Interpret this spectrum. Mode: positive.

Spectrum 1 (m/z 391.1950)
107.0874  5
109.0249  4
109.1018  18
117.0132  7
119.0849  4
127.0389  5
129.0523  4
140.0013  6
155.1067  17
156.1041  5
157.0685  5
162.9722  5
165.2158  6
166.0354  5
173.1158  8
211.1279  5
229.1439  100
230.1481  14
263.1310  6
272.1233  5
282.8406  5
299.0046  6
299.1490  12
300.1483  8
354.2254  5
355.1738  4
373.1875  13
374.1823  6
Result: Best ion formula, uncertain: C22H31O4S+. Another ion of the same compound would help confirm this. Confidence 0.58. Eluted at 211 s.
Assigned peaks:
355.1738 C22H27O2S+
299.1490 C19H23OS+
263.1310 C12H23O4S+
229.1439 C12H21O4+
173.1158 C9H17O3+
157.0685 C8H13OS+
155.1067 C9H15O2+
127.0389 C6H7O3+
119.0849 C9H11+
109.1018 C8H13+

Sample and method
Organism or sample type: Cyanobacteria
Instrument: maXis
Preparation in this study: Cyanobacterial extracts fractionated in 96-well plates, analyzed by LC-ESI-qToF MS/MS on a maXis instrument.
Run details: method: LC-ESI-qToF MS/MS, maXis
Title: Cyanobacteria
